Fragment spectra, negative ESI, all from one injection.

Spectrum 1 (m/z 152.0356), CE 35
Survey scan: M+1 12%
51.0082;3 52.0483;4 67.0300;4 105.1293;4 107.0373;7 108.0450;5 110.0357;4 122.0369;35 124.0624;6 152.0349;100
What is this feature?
Likely formula C7H7NO3 ([M-H]-, ion C7H6NO3-). It comes off at 6.8 min.

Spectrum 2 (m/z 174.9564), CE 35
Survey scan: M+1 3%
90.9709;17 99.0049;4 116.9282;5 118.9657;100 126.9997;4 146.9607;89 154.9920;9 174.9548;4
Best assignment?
Reads as calcium adduct ion (CaC3H3O6-). It comes off at 6.8 min.

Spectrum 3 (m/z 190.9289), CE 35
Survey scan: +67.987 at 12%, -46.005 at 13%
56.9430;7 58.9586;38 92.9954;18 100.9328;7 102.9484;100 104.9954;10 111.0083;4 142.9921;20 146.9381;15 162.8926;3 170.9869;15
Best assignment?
Reads as inorganic or metal-containing ion. It comes off at 6.8 min.

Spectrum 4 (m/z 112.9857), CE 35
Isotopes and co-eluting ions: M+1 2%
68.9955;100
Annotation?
[M-H]- of C2HF3O2, probably Trifluoroacetic acid, O=C(O)C(F)(F)F. Class: Carboxylic acids and derivatives. This scan alone may not settle the call. It comes off at 6.8 min.
Ranked candidates for C2HF3O2 [M-H]-: Trifluoroacetic acid, O=C(O)C(F)(F)F: 0.77; other: 0.23
Fragment ions: 68.9955 CF3- (loss of CO2)

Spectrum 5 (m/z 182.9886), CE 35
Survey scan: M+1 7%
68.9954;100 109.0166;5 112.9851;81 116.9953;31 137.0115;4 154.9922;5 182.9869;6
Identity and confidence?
Ion formula probably C3HF6O2-. This spectrum alone may not be enough to confirm it. It comes off at 6.8 min.
Fragment ions: 182.9869 precursor; 154.9922 C2HF6O- (loss of CO); 112.9851 C2F3O2- (loss of CHF3); 68.9954 CF3- (loss of C2HF3O2)

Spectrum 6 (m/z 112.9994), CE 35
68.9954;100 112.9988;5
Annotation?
Composition C3HN2O3-; not identified further. Some main peaks are unassigned, so the spectrum may be mixed. The spectrum may be mixed. It comes off at 6.8 min.

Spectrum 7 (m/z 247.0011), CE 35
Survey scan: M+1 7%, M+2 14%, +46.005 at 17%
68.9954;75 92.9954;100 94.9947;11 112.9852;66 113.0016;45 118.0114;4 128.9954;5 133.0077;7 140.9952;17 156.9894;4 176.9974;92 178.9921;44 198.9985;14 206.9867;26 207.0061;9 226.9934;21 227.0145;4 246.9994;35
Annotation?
Composition C8H2F7O-; not identified further. This scan alone may not settle the call. It comes off at 6.8 min.

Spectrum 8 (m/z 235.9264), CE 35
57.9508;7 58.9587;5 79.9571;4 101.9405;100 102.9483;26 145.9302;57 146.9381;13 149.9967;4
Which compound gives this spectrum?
Reads as inorganic or metal-containing ion. It comes off at 6.8 min.

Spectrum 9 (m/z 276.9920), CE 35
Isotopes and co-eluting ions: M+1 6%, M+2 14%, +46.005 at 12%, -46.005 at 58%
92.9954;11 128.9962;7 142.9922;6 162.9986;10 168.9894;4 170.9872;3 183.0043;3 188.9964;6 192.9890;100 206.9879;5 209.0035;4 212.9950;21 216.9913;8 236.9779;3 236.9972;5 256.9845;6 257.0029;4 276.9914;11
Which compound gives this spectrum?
Ion formula probably C6H4F6NaO4-. Another ion of the same compound would help confirm this. It comes off at 6.9 min.
Fragment ions: 276.9914 precursor; 256.9845 C6H3F5NaO4- (loss of HF); 216.9913 C6H2F5O3- (loss of H2FNaO); 212.9950 C5H3F5NaO2- (loss of CHFO2); 192.9890 C5H2F4NaO2- (loss of CH2F2O2); 168.9894 C3H2F4NaO2- (loss of C3H2F2O2); 142.9922 C4H2F2NaO2- (loss of C2H2F4O2)

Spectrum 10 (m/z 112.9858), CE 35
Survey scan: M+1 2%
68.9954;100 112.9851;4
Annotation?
[M-H]- of C2HF3O2, probably Trifluoroacetic acid, O=C(O)C(F)(F)F. Class: Carboxylic acids and derivatives. This scan alone may not settle the call. It comes off at 6.9 min.
Ranked candidates for C2HF3O2 [M-H]-: Trifluoroacetic acid, O=C(O)C(F)(F)F: 0.77; other: 0.23
Fragment ions: 112.9851 precursor; 68.9954 CF3- (loss of CO2)

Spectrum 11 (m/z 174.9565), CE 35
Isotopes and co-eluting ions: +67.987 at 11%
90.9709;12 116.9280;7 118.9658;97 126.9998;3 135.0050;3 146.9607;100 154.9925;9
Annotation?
Reads as calcium adduct ion (CaC3H3O6-). It comes off at 6.9 min.

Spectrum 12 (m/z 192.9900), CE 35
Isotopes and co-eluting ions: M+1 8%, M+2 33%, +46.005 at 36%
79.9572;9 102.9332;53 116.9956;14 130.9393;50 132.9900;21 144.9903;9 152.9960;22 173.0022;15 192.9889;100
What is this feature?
Reads as inorganic or metal-containing ion. This scan alone may not settle the call. It comes off at 6.9 min.

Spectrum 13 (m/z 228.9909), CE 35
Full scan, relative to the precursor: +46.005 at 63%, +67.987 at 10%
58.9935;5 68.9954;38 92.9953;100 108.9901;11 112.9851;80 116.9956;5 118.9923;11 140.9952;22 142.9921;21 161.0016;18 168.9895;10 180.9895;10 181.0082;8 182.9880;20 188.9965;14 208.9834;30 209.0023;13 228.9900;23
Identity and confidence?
Ion formula probably C8F7-. Another ion of the same compound would help confirm this. It comes off at 6.9 min.

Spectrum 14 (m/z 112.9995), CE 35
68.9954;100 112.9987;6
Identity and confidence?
Composition C3HN2O3-; not identified further. Some main peaks are unassigned, so the spectrum may be mixed. The spectrum may be mixed. It comes off at 6.9 min.

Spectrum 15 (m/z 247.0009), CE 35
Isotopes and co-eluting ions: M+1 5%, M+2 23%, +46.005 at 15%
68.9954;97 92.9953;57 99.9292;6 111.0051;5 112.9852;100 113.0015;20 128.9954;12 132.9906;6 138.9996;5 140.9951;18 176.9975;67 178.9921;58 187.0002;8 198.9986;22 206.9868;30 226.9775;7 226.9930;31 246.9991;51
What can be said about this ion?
Likely formula C8H3F7O ([M-H]-, ion C8H2F7O-). This scan alone may not settle the call. It comes off at 6.9 min.
Ranked candidates for C8H3F7O [M-H]-: 4-fluoro-3,5-bis(trifluoromethyl)phenol, Oc1cc(C(F)(F)F)c(F)c(C(F)(F)F)c1: 0.08; 2-fluoro-3,5-bis(trifluoromethyl)phenol, Oc1cc(C(F)(F)F)cc(C(F)(F)F)c1F: 0.06; 3-fluoro-4,5-bis(trifluoromethyl)phenol, Oc1cc(F)c(C(F)(F)F)c(C(F)(F)F)c1: 0.06; 2-fluoro-3,4-bis(trifluoromethyl)phenol, Oc1ccc(C(F)(F)F)c(C(F)(F)F)c1F: 0.04; 3-fluoro-2,5-bis(trifluoromethyl)phenol, Oc1cc(C(F)(F)F)cc(F)c1C(F)(F)F: 0.04; other: 0.72
Fragment ions: 246.9991 precursor; 226.9930 C8HF6O- (loss of HF); 178.9921 C7F5- (loss of CH2F2O); 132.9906 C5F3O- (loss of C3H2F4); 92.9953 C3F3- (loss of C5H2F4O); 68.9954 CF3- (loss of C7H2F4O)

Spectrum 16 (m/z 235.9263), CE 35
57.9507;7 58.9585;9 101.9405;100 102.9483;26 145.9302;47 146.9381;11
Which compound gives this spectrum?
Reads as inorganic or metal-containing ion. It comes off at 6.9 min.

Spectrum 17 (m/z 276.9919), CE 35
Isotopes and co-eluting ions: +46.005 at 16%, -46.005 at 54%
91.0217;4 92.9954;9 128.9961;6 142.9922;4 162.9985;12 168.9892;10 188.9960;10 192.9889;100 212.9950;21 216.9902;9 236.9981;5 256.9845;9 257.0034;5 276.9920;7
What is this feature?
Ion formula probably C6H4F6NaO4-. Another ion of the same compound would help confirm this. It comes off at 6.9 min.
Fragment ions: 276.9920 precursor; 256.9845 C6H3F5NaO4- (loss of HF); 236.9981 C6H3F6O3- (loss of HNaO); 216.9902 C4H3F5NaO3- (loss of C2HFO); 212.9950 C5H3F5NaO2- (loss of CHFO2); 192.9889 C5H2F4NaO2- (loss of CH2F2O2); 188.9960 C3H3F5NaO2- (loss of C3HFO2); 168.9892 C3H2F4NaO2- (loss of C3H2F2O2)

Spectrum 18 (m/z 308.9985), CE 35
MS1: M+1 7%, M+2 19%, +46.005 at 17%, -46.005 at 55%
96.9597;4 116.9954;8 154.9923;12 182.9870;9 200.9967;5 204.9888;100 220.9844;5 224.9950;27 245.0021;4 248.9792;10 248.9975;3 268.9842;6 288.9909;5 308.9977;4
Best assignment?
Ion formula probably C7H5F7NaO4-. Another ion of the same compound would help confirm this. It comes off at 6.9 min.
Fragment ions: 308.9977 precursor; 288.9909 C7H4F6NaO4- (loss of HF); 248.9792 C7F7O2- (loss of H5NaO2); 245.0021 C6H4F6NaO2- (loss of CHFO2); 224.9950 C6H3F5NaO2- (loss of CH2F2O2); 200.9967 C6H2F5O2- (loss of CH3F2NaO2); 182.9870 C6F5O- (loss of CH5F2NaO3)

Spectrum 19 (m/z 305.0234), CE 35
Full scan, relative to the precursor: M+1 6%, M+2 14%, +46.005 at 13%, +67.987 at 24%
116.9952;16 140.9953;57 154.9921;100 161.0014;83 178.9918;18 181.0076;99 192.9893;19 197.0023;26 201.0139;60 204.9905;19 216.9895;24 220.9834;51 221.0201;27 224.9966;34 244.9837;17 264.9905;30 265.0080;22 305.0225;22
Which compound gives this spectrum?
Reads as salt cluster ion (C8H12O8Na3-). This scan alone may not settle the call. It comes off at 6.9 min.

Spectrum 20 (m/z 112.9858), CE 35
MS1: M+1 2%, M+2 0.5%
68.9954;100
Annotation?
Likely formula C2HF3O2 ([M-H]-, ion C2F3O2-). Class: Carboxylic acids and derivatives. This scan alone may not settle the call. It comes off at 6.9 min.
Ranked candidates for C2HF3O2 [M-H]-: Trifluoroacetic acid, O=C(O)C(F)(F)F: 0.39; 2,2-difluoro-2-hydroxyacetyl fluoride, O=C(F)C(O)(F)F: 0.08; difluoromethyl carbonofluoridate, O=C(F)OC(F)F: 0.04; other: 0.49
Fragment ions: 68.9954 CF3- (loss of CO2)

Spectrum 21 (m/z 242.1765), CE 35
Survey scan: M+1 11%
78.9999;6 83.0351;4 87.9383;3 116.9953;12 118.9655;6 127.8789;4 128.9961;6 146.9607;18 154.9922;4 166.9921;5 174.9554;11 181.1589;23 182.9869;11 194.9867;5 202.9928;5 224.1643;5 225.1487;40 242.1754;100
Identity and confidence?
Likely formula C13H25NO3 ([M-H]-, ion C13H24NO3-). It comes off at 6.9 min.

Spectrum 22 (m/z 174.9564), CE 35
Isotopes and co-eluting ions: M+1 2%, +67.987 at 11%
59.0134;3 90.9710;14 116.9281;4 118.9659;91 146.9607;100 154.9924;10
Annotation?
Reads as calcium adduct ion (CaC3H3O6-). It comes off at 6.9 min.

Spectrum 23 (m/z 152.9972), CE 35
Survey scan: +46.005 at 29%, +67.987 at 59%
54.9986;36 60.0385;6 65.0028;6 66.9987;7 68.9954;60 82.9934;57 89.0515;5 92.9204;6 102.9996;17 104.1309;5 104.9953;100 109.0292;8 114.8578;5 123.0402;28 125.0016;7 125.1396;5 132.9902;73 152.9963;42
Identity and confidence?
Likely formula C5H2F4O ([M-H]-, ion C5HF4O-). It comes off at 6.9 min.
Ranked candidates for C5H2F4O [M-H]-: 2-fluoro-5-(trifluoromethyl)furan, Fc1ccc(C(F)(F)F)o1: 0.11; O=C(CC#CF)C(F)(F)F (in silico): 0.03; other: 0.86
Fragment ions: 152.9963 precursor; 132.9902 C5F3O- (loss of HF); 125.0016 C4HF4- (loss of CO); 104.9953 C4F3- (loss of CHFO); 102.9996 C4HF2O- (loss of CF2); 82.9934 C4FO- (loss of CHF3); 68.9954 CF3- (loss of C4HFO); 66.9987 C4F- (loss of CHF3O); 65.0028 C4HO- (loss of CF4); 54.9986 C3F- (loss of C2HF3O)

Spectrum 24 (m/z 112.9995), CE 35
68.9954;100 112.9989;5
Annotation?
Composition C3HN2O3-; not identified further. Some main peaks are unassigned, so the spectrum may be mixed. The spectrum may be mixed. It comes off at 6.9 min.

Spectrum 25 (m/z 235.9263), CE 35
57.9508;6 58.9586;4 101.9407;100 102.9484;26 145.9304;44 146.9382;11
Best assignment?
Reads as inorganic or metal-containing ion. It comes off at 7.0 min.

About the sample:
Sample origin: Homo sapiens
MS platform: Thermo Orbitrap Fusion Lumos Tribrid
Preparation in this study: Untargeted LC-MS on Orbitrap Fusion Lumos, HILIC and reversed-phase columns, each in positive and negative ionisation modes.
Clinical group: leukemia
Method: reversed-phase negative mode
Material: pre-infusion CD19 CAR-T cells
Sample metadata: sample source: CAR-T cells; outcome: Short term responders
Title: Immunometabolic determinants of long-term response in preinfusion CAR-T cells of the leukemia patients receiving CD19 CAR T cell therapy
